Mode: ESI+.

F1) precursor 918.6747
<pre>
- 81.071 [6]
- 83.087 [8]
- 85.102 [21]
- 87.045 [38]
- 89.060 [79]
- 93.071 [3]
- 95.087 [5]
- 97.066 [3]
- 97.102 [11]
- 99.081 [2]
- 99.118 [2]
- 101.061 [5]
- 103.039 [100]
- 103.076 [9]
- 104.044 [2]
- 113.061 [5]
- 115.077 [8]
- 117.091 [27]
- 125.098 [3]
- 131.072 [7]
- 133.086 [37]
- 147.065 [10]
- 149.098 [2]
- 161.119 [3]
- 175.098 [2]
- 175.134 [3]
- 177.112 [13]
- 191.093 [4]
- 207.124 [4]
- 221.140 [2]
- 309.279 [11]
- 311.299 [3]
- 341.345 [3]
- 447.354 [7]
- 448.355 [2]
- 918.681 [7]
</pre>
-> Ion C46H96NO16+, likely [M+NH4]+ of C46H92O16; structure open. Elutes at 371 s.
Chance of each structure for C46H92O16 [M+NH4]+: CCCCCCCCCCCCCCCCCCOCCOCCOCCOCCOCCOCCOCCOCCOCCOCCOCCOCCOCCOCC(=O)O (in silico): 0.13 | other: 0.87
Peak formulas, by exact mass: 918.681 C46H96NO16+ (precursor) | 309.279 C20H37O2+ | 207.124 C9H19O5+ | 177.112 C8H17O4+ | 147.065 C6H11O4+ | 133.086 C6H13O3+ | 117.091 C6H13O2+ | 103.076 C5H11O2+ | 103.039 C4H7O3+ | 101.061 C5H9O2+ | 97.102 C7H13+ | 89.060 C4H9O2+ | 87.045 C4H7O2+ | 85.102 C6H13+

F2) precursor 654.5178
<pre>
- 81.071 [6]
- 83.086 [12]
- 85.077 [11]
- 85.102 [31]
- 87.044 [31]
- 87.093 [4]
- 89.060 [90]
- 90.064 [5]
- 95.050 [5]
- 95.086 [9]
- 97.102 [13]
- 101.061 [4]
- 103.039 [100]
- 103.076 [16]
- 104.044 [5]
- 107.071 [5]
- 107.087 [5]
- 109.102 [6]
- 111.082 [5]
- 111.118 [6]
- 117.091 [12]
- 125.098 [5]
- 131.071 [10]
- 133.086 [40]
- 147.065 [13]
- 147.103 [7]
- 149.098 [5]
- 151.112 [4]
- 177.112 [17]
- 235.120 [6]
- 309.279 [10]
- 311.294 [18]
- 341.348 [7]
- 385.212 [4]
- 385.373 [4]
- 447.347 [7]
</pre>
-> Fragments with one fitting formula: 133.086 C6H13O3+, 131.071 C6H11O3+, 117.091 C6H13O2+, 103.076 C5H11O2+, 103.039 C4H7O3+, 97.102 C7H13+, 95.086 C7H11+, 89.060 C4H9O2+, 87.044 C4H7O2+, 85.102 C6H13+, 85.077 C4H9N2+, 83.086 C6H11+. Elutes at 372 s.

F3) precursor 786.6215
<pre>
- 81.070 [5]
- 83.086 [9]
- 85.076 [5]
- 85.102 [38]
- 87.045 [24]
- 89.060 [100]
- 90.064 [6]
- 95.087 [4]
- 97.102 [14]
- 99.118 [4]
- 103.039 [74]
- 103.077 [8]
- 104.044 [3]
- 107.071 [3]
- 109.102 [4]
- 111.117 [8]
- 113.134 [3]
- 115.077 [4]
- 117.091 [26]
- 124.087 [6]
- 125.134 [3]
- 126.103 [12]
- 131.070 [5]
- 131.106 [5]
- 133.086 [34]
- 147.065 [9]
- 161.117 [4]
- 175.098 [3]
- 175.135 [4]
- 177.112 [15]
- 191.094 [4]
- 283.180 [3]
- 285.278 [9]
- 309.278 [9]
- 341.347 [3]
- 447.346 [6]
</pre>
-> Fragments with one fitting formula: 133.086 C6H13O3+, 131.106 C7H15O2+, 131.070 C6H11O3+, 126.103 C6H12N3+, 124.087 C6H10N3+, 117.091 C6H13O2+, 111.117 C8H15+, 103.039 C4H7O3+, 97.102 C7H13+, 89.060 C4H9O2+, 87.045 C4H7O2+, 85.102 C6H13+, 83.086 C6H11+. Elutes at 370 s.

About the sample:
Source given for the study: environmental samples
Mass spectrometer: Q Exactive
Extract: 50% ethanol swab
Setting: roommates apartment
Material: surface swab
Study: MS Human Habitat Group 4
Accession: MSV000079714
